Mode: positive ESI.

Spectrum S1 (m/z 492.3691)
81.0701 ... 10 [C6H9+]; 85.0286 ... 15 [C4H5O2+]; 93.0700 ... 10 [C7H9+]; 95.0857 ... 7 [C7H11+]; 107.0857 ... 10 [C8H11+]; 109.1013 ... 9 [C8H13+]; 119.0857 ... 7 [C9H11+]; 120.0657 ... 21; 121.1013 ... 10; 133.1014 ... 17 [C10H13+]; 135.1170 ... 8 [C10H15+]; 147.1170 ... 13 [C11H15+]; 149.0963 ... 100 [C10H13O+]; 150.0996 ... 8; 175.1120 ... 10 [C12H15O+]; 189.1276 ... 66 [C13H17O+]; 201.1275 ... 7 [C14H17O+]; 203.1433 ... 16 [C14H19O+]
Annotation?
Tentative composition C29H50NO5+. tR 252 s.

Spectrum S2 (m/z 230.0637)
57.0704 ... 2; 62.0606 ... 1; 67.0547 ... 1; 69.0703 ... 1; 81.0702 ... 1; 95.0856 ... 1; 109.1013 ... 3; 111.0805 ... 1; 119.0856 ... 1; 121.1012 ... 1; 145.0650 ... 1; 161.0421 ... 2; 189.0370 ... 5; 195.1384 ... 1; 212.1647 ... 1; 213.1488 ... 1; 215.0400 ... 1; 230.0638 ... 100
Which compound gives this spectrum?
Tentative composition C13H12NOS+. tR 252 s.

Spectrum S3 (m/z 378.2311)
67.0547 ... 64 [C5H7+]; 69.0703 ... 14 [C5H9+]; 70.0655 ... 11; 81.0702 ... 100 [C6H9+]; 93.0701 ... 12 [C7H9+]; 95.0856 ... 91 [C7H11+]; 107.0856 ... 12 [C8H11+]; 109.1014 ... 39 [C8H13+]; 121.1013 ... 14; 123.1170 ... 28 [C9H15+]; 135.1171 ... 16 [C10H15+]; 137.1327 ... 25 [C10H17+]; 147.1171 ... 11 [C11H15+]; 173.1328 ... 16 [C13H17+]; 255.1748 ... 15; 279.2323 ... 81 [C18H31O2+ (H5NO3S lost)]; 280.2357 ... 19; 361.2859 ... 14
Which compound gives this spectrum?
Likely formula C18H32O5S ([M+NH4]+, ion C18H36NO5S+). tR 253 s.

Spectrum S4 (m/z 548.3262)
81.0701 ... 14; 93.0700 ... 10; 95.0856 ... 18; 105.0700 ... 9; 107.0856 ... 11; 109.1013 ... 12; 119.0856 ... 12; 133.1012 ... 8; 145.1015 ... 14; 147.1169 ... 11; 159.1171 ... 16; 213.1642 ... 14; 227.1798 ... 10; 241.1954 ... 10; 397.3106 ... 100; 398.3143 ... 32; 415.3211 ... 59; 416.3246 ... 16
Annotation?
Likely formula C27H46O8S ([M+NH4]+, ion C27H50NO8S+). tR 253 s.

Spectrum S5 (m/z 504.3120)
81.0702 ... 6 [C6H9+]; 93.0700 ... 6 [C7H9+]; 95.0857 ... 8 [C7H11+]; 107.0857 ... 5 [C8H11+]; 109.1014 ... 7 [C8H13+]; 119.0858 ... 4 [C9H11+]; 121.1014 ... 7; 133.1014 ... 5 [C10H13+]; 135.1171 ... 4 [C10H15+]; 145.1014 ... 4 [C11H13+]; 147.1171 ... 5 [C11H15+]; 148.0041 ... 42; 149.0963 ... 5 [C10H13O+]; 151.0757 ... 4 [C9H11O2+]; 165.0914 ... 6 [C10H13O2+]; 189.1277 ... 5 [C13H17O+]; 379.2242 ... 5; 504.3124 ... 100 [precursor]
Which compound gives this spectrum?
Tentatively CSCCNC(=O)CCC(C)C1CCC2C3C(O)CC4CC(O)CCC4(C)C3CC(O)C12C or a related isomer (C27H47NO4S, [M+Na]+). Likely class: Steroids and steroid derivatives. This ion alone may not settle the call. tR 254 s.

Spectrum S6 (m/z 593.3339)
124.0759 ... 10 [C7H10NO+]; 180.1021 ... 100 [C10H14NO2+]; 181.1054 ... 10; 301.1551 ... 1; 303.1707 ... 35 [C17H23N2O3+]; 304.1742 ... 7; 343.1657 ... 1; 344.1729 ... 2
Identity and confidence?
Tentatively Urobilinogen, CCC1=C(C)C(Cc2[nH]c(Cc3[nH]c(CC4NC(=O)C(C)=C4CC)c(C)c3CCC(=O)O)c(CCC(=O)O)c2C)NC1=O (C33H44N4O6, [M+H]+). Likely class: Tetrapyrroles and derivatives. tR 255 s.
Ranked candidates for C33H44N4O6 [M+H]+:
- Urobilinogen, CCC1=C(C)C(Cc2[nH]c(Cc3[nH]c(CC4NC(=O)C(C)=C4CC)c(C)c3CCC(=O)O)c(CCC(=O)O)c2C)NC1=O: 0.64
- CCC1=C(C)C(Cc2[nH]c(Cc3[nH]c(CC4NC(=O)C(CC)=C4C)c(C)c3CCC(=O)O)c(CCC(=O)O)c2C)NC1=O: 0.06
- other: 0.30

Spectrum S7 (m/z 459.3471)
81.0701 ... 6 [C6H9+]; 95.0856 ... 6 [C7H11+]; 107.0857 ... 9 [C8H11+]; 109.1014 ... 8 [C8H13+]; 121.1013 ... 7; 125.0963 ... 9 [C8H13O+]; 126.0221 ... 5; 133.1013 ... 6 [C10H13+]; 143.1069 ... 20 [C8H15O2+]; 147.1170 ... 5 [C11H15+]; 149.0964 ... 100 [C10H13O+]; 149.1327 ... 5 [C11H17+]; 150.0997 ... 12; 175.1120 ... 8 [C12H15O+]; 189.1276 ... 55 [C13H17O+]; 190.1309 ... 8; 201.1275 ... 5 [C14H17O+]; 203.1434 ... 15 [C14H19O+]
Annotation?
Tentative composition C29H47O4+. tR 255 s.

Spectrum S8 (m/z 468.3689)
81.0701 ... 20 [C6H9+]; 93.0700 ... 16 [C7H9+]; 95.0857 ... 29 [C7H11+]; 97.1013 ... 20 [C7H13+]; 107.0857 ... 21 [C8H11+]; 121.1014 ... 16; 135.1169 ... 17 [C10H15+]; 141.0912 ... 17 [C8H13O2+]; 145.1014 ... 17 [C11H13+]; 147.1170 ... 18 [C11H15+]; 159.1171 ... 21 [C12H15+]; 177.0548 ... 18 [C10H9O3+]; 209.1538 ... 17 [C13H21O2+]; 213.1639 ... 23 [C16H21+]; 255.2110 ... 49 [C19H27+]; 355.2636 ... 25 [C24H35O2+]; 397.3107 ... 100 [C27H41O2+ (H9NO3 lost)]; 398.3141 ... 34
What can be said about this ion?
Likely trihydroxycholestanoic acid, CC(CCCC(C)C1CCC2C3C(O)CC4CC(O)CCC4(C)C3CC(O)C12C)C(=O)O or a close isomer (C27H46O5, [M+NH4]+). Likely class: Steroids and steroid derivatives. tR 255 s.
Ranked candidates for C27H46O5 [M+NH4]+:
- CC(CCCC(C)C1C(O)CC2C3C(O)CC4CC(O)CCC4(C)C3CCC21C)C(=O)O: 0.30
- CC(CCCC(C)C1CC(O)C2C3C(O)CC4CC(O)CCC4(C)C3CCC12C)C(=O)O: 0.04
- trihydroxycholestanoic acid, CC(CCCC(C)C1CCC2C3C(O)CC4CC(O)CCC4(C)C3CC(O)C12C)C(=O)O: 0.03
- 1beta,3alpha,7alpha-trihydroxy-5beta-cholestan-26-oic acid, CC(CCCC(C)C1CCC2C3C(O)CC4CC(O)CC(O)C4(C)C3CCC12C)C(=O)O: 0.03
- other: 0.60

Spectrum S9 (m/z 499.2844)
81.0701 ... 4 [C6H9+]; 95.0856 ... 8 [C7H11+]; 107.0857 ... 4 [C8H11+]; 109.1014 ... 5 [C8H13+]; 119.0857 ... 3; 121.1013 ... 4; 126.0222 ... 35 [C2H8NO3S+]; 133.1013 ... 3; 151.0756 ... 100 [C9H11O2+]; 152.0790 ... 9; 177.0912 ... 8 [C11H13O2+]; 191.1069 ... 46 [C12H15O2+]; 192.1101 ... 6; 205.1227 ... 12 [C13H17O2+]; 207.1747 ... 4; 332.1893 ... 10 [C16H30NO4S+]; 344.1893 ... 3; 357.2428 ... 3
What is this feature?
Tentative composition C25H43N2O6S+. This ion alone may not settle the call. tR 256 s.

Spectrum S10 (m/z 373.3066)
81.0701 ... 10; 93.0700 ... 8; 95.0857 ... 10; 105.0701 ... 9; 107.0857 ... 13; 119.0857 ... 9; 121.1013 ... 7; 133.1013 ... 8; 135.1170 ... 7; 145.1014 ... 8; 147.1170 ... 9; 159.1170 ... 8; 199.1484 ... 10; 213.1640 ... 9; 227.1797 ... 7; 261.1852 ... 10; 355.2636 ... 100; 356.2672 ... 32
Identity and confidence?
Ion formula C20H41N2O4+; adduct and structure open. A better scan would help confirm this. Some main peaks are unassigned, so the spectrum may be mixed. tR 257 s.

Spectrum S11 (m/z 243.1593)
62.0605 ... 11; 81.0702 ... 22 [C6H9+]; 95.0857 ... 16 [C7H11+]; 105.0701 ... 12 [C8H9+]; 119.0857 ... 15 [C9H11+]; 121.1014 ... 16; 123.1170 ... 18 [C9H15+]; 147.1171 ... 83 [C11H15+ (C2H8O4 lost)]; 157.1014 ... 13 [C12H13+ (CH10O4 lost)]; 163.1481 ... 10 [C12H19+ (CH4O4 lost)]; 165.1276 ... 40 [C11H17O+ (C2H6O3 lost)]; 175.1120 ... 15 [C12H15O+ (CH8O3 lost)]; 193.1225 ... 17 [C12H17O2+ (CH6O2 lost)]; 211.1329 ... 16 [C12H19O3+ (CH4O lost)]; 226.0813 ... 14; 226.1805 ... 33; 229.1438 ... 100 [C12H21O4+ (CH2 lost)]; 230.1475 ... 17
Identity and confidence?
Tentatively the lipid FA 12:2;O2 methyl ester (C13H22O4, [M+H]+). tR 258 s.

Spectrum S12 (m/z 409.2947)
67.0547 ... 63 [C5H7+]; 81.0702 ... 72 [C6H9+]; 93.0701 ... 46 [C7H9+]; 95.0857 ... 60 [C7H11+]; 107.0857 ... 41 [C8H11+]; 109.1014 ... 71 [C8H13+]; 114.0916 ... 28; 119.0858 ... 41 [C9H11+]; 121.1014 ... 40; 133.1014 ... 42 [C10H13+]; 135.1170 ... 33 [C10H15+]; 147.1172 ... 31 [C11H15+]; 161.1328 ... 25 [C12H17+]; 189.1640 ... 25 [C14H21+]; 277.2168 ... 31 [C18H29O2+]; 278.2201 ... 26; 355.2637 ... 100 [C24H35O2+ (3 H2O lost)]; 356.2672 ... 36
What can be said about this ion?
Tentative composition C24H41O5+. tR 259 s.
Ranked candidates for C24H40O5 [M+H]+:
- Muricholic acid, CC(CCC(=O)O)C1CCC2C3C(O)C(O)C4CC(O)CCC4(C)C3CCC12C: 0.07
- cholic acid, CC(CCC(=O)O)C1CCC2C3C(O)CC4CC(O)CCC4(C)C3CC(O)C12C: 0.03
- other: 0.90

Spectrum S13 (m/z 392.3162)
81.0702 ... 25 [C6H9+]; 93.0701 ... 17 [C7H9+]; 95.0857 ... 35 [C7H11+]; 107.0857 ... 29 [C8H11+]; 109.1013 ... 22 [C8H13+]; 119.0858 ... 21 [C9H11+]; 121.1014 ... 20; 133.1013 ... 23 [C10H13+]; 135.1170 ... 27 [C10H15+]; 147.1171 ... 33 [C11H15+]; 149.0237 ... 71 [C8H5O3+]; 161.1328 ... 27 [C12H17+]; 215.1798 ... 22 [C16H23+]; 321.2583 ... 21 [C24H33+ (H9NO3 lost)]; 339.2691 ... 43 [C24H35O+ (2 H2O + NH3 lost)]; 355.2635 ... 27; 356.2954 ... 100 [C24H38NO+ (2 H2O lost)]; 357.2983 ... 28
Annotation?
Likely formula C24H41NO3 ([M+H]+, ion C24H42NO3+). Likely class: Steroids and steroid derivatives. tR 259 s.
Ranked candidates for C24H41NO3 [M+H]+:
- CC(CCC(N)=O)C1CCC2C3CCC4CC(O)CCC4(C)C3CC(O)C12C: 0.27
- CC(CCC(N)=O)C1CCC2C3C(O)CC4CC(O)CCC4(C)C3CCC12C: 0.07
- other: 0.66

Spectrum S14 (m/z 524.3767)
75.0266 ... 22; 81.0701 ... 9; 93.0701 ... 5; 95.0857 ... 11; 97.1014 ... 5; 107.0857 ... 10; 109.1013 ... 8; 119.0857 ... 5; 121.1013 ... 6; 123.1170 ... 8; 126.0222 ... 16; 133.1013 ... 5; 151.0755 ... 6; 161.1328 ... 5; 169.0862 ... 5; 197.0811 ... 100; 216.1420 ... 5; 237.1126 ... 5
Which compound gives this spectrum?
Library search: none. Ranked ion formulas (unconfirmed): C30H54NO4S+, score 0.81. If right, neutral C30H53NO4S, [M+H]+. Assuming C30H54NO4S+: fragments: 237.1126 C13H17O4+, 216.1420 C11H22NOS+, 197.0811 C10H13O4+, 169.0862 C9H13O3+, 161.1328 C12H17+, 151.0755 C9H11O2+, 133.1013 C10H13+, 126.0222 C2H8NO3S+, 123.1170 C9H15+, 119.0857 C9H11+, 109.1013 C8H13+, 107.0857 C8H11+, 97.1014 C7H13+, 95.0857 C7H11+, 93.0701 C7H9+, 81.0701 C6H9+, 75.0266 C3H7S+. tR 260 s.

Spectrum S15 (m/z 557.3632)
81.0702 ... 33 [C6H9+]; 85.0286 ... 100 [C4H5O2+]; 95.0856 ... 36 [C7H11+]; 107.0856 ... 22 [C8H11+]; 109.1013 ... 29 [C8H13+]; 116.0708 ... 64 [C5H10NO2+]; 120.0809 ... 58 [C8H10N+]; 121.1014 ... 30; 126.0221 ... 28 [C2H8NO3S+]; 130.0865 ... 23 [C6H12NO2+]; 135.1170 ... 35 [C10H15+]; 149.1327 ... 21 [C11H17+]; 159.1171 ... 26 [C12H15+]; 161.1327 ... 26 [C12H17+]; 175.1484 ... 27 [C13H19+]; 201.1639 ... 45 [C15H21+]; 379.3003 ... 44; 504.3146 ... 55 [C29H46NO4S+ (2 H2O + NH3 lost)]
Best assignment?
Tentative composition C29H53N2O6S+. tR 260 s.

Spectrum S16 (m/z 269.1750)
67.0547 ... 23 [C5H7+]; 69.0703 ... 15 [C5H9+]; 72.0448 ... 100; 79.0545 ... 13 [C6H7+]; 81.0701 ... 40 [C6H9+]; 91.0543 ... 12 [C7H7+]; 93.0700 ... 38 [C7H9+]; 95.0857 ... 23 [C7H11+]; 97.0650 ... 13 [C6H9O+]; 107.0855 ... 20 [C8H11+]; 109.1014 ... 12 [C8H13+]; 121.1014 ... 15; 133.1013 ... 15 [C10H13+]; 149.0603 ... 16; 149.0966 ... 21 [C10H13O+]; 149.1327 ... 19 [C11H17+]; 159.1171 ... 27 [C12H15+]; 269.1754 ... 24 [precursor]
Identity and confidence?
Ion formula C15H25O4+; adduct and structure open. tR 262 s.

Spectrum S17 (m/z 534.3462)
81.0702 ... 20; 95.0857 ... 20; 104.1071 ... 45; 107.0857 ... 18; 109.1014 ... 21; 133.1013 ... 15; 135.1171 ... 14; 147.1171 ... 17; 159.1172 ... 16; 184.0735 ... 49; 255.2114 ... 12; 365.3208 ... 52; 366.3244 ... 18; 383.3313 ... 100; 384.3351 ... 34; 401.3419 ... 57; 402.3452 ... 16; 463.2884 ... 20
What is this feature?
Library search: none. Formula: undetermined. Low-mass fragments fit 159.1172 C12H15+, 147.1171 C11H15+, 135.1171 C10H15+, 133.1013 C10H13+, 109.1014 C8H13+, 107.0857 C8H11+, 104.1071 C5H14NO+, 95.0857 C7H11+, 81.0702 C6H9+. Commonly read as 104.1071 (choline), though other structures fit. tR 262 s.

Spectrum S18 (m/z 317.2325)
60.0449 ... 100; 69.0703 ... 10 [C5H9+]; 81.0701 ... 14 [C6H9+]; 83.0858 ... 10 [C6H11+]; 93.0701 ... 11 [C7H9+]; 95.0856 ... 16 [C7H11+]; 107.0857 ... 11 [C8H11+]; 121.1013 ... 23; 133.1013 ... 11 [C10H13+]; 135.1169 ... 12 [C10H15+]; 137.0964 ... 9 [C9H13O+]; 213.1639 ... 9 [C16H21+]; 231.1747 ... 9 [C16H23O+ (CH10O4 lost)]; 249.1852 ... 55 [C16H25O2+ (CH8O3 lost)]; 250.1886 ... 9; 280.2637 ... 11; 281.2115 ... 21 [C17H29O3+ (2 H2O lost)]; 298.2742 ... 9
Annotation?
Likely formula C17H32O5 ([M+H]+, ion C17H33O5+). tR 262 s.

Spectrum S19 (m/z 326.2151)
55.0548 ... 9 [C4H7+]; 67.0547 ... 14 [C5H7+]; 69.0703 ... 21 [C5H9+]; 79.0545 ... 13 [C6H7+]; 81.0701 ... 100 [C6H9+]; 83.0858 ... 14 [C6H11+]; 91.8915 ... 10; 93.0700 ... 24 [C7H9+]; 95.0857 ... 63 [C7H11+]; 97.1013 ... 10 [C7H13+]; 107.0857 ... 30 [C8H11+]; 109.1014 ... 43 [C8H13+]; 121.1013 ... 45; 122.0272 ... 48 [C3H8NO2S+]; 123.1169 ... 29 [C9H15+]; 135.1170 ... 26 [C10H15+]; 137.1326 ... 18 [C10H17+]; 149.1327 ... 39 [C11H17+]
What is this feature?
Tentatively S-farnesylcysteine, CC(C)=CCCC(C)=CCCC(C)=CCSCC(N)C(=O)O (C18H31NO2S, [M+H]+). Likely class: Prenol lipids. tR 262 s.
Ranked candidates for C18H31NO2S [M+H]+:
- S-farnesylcysteine, CC(C)=CCCC(C)=CCCC(C)=CCSCC(N)C(=O)O: 0.69
- CC(C)=CCCC(C)=CCCC(C)=CCNC(CS)C(=O)O: 0.08
- other: 0.23

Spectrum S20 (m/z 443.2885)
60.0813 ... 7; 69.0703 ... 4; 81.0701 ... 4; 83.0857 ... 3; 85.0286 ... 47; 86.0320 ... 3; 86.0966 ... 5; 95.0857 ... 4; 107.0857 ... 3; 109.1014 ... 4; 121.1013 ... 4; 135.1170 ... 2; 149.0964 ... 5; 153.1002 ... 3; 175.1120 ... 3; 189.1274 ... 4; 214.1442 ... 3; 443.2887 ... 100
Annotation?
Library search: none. Formula: undetermined. Low-mass fragments fit 149.0964 C10H13O+, 109.1014 C8H13+, 107.0857 C8H11+, 95.0857 C7H11+, 86.0966 C5H12N+, 85.0286 C4H5O2+, 83.0857 C6H11+, 81.0701 C6H9+, 69.0703 C5H9+, 60.0813 C3H10N+. Commonly read as 85.0286 (the acylcarnitine marker), though other structures fit. tR 263 s.

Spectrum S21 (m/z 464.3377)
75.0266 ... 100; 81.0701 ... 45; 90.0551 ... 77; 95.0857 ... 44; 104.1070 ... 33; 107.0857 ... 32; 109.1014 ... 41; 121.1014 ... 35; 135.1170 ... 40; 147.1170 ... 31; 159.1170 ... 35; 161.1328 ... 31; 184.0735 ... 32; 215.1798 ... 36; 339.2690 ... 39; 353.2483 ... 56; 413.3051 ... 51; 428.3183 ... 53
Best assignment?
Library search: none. Formula: undetermined. Low-mass fragments fit 161.1328 C12H17+, 159.1170 C12H15+, 147.1170 C11H15+, 135.1170 C10H15+, 109.1014 C8H13+, 107.0857 C8H11+, 104.1070 C5H14NO+, 95.0857 C7H11+, 90.0551 C3H8NO2+, 81.0701 C6H9+. Commonly read as 104.1070 (choline), though other structures fit. tR 264 s.

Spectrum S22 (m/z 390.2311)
67.0547 ... 31 [C5H7+]; 69.0703 ... 24 [C5H9+]; 79.0545 ... 56 [C6H7+]; 81.0701 ... 60 [C6H9+]; 85.0286 ... 22 [C4H5O2+]; 93.0700 ... 91 [C7H9+]; 95.0857 ... 39 [C7H11+]; 107.0857 ... 79 [C8H11+]; 109.1014 ... 29 [C8H13+]; 119.0857 ... 25 [C9H11+]; 121.1013 ... 94; 133.1014 ... 29 [C10H13+]; 135.1170 ... 100 [C10H15+]; 147.1170 ... 23 [C11H15+]; 149.0235 ... 52 [C8H5O3+]; 149.1327 ... 61 [C11H17+]; 163.1483 ... 22 [C12H19+]; 291.2322 ... 82 [C19H31O2+ (H5NO3S lost)]
Identity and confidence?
Tentative composition C19H36NO5S+. This ion alone may not settle the call. tR 266 s.

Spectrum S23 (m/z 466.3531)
81.0701 ... 20 [C6H9+]; 95.0856 ... 20 [C7H11+]; 104.1071 ... 19; 107.0857 ... 13 [C8H11+]; 109.1013 ... 15 [C8H13+]; 114.0915 ... 34; 131.1181 ... 20; 135.0806 ... 24 [C9H11O+]; 161.0963 ... 13 [C11H13O+]; 175.0754 ... 16 [C11H11O2+]; 175.1119 ... 45 [C12H15O+]; 184.0735 ... 20 [C9H12O4+•]; 189.1274 ... 15 [C13H17O+]; 395.2950 ... 20 [C27H39O2+ (H9NO3 lost)]; 403.2961 ... 100; 404.2993 ... 28; 413.3055 ... 31 [C27H41O3+ (2 H2O + NH3 lost)]; 431.3158 ... 17 [C27H43O4+ (H2O + NH3 lost)]
Best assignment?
Ion formula C27H48NO5+; adduct and structure open. Likely class: Steroids and steroid derivatives. A better scan would help confirm this. tR 267 s.

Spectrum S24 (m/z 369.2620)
67.0547 ... 6 [C5H7+]; 69.0703 ... 3 [C5H9+]; 71.0859 ... 15 [C5H11+]; 81.0702 ... 6 [C6H9+]; 85.0286 ... 18 [C4H5O2+]; 93.0701 ... 4 [C7H9+]; 95.0857 ... 5 [C7H11+]; 99.0806 ... 7 [C6H11O+]; 107.0857 ... 4 [C8H11+]; 109.1013 ... 7 [C8H13+]; 119.0859 ... 3 [C9H11+]; 121.1014 ... 3; 133.1013 ... 3 [C10H13+]; 135.1170 ... 3 [C10H15+]; 245.1540 ... 20; 246.1579 ... 3; 277.2169 ... 3 [C18H29O2+ (CH9NaO3 lost)]; 369.2617 ... 100 [precursor]
Best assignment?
Tentative composition C19H38NaO5+. A better scan would help confirm this. tR 267 s.

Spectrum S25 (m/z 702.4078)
58.0657 ... 9 [C3H8N+]; 70.0655 ... 6 [C4H8N+]; 73.0288 ... 13 [C3H5O2+]; 80.0548 ... 8; 86.0967 ... 36 [C5H12N+]; 87.0443 ... 8 [C4H7O2+]; 89.0599 ... 17; 91.0543 ... 7 [C7H7+]; 93.0701 ... 7 [C7H9+]; 116.0708 ... 16 [C5H10NO2+]; 121.1015 ... 6; 133.0861 ... 10; 180.1022 ... 5 [C10H14NO2+]; 214.1442 ... 8 [C11H20NO3+]; 229.1549 ... 7 [C11H21N2O3+]; 287.1760 ... 20 [C17H23N2O2+]; 333.1816 ... 100 [C18H25N2O4+]; 334.1854 ... 21
What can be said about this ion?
Tentative composition C36H56N5O9+. A better scan would help confirm this. tR 268 s.

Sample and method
Sample origin: Mus musculus
MS platform: Q Exactive
Study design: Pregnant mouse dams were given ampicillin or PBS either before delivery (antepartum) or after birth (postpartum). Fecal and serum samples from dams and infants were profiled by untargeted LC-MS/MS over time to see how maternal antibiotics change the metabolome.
Method: C18 positive mode DDA Q Exactive
Material: feces
Dataset: Maternal Infant Mouse Antibiotics
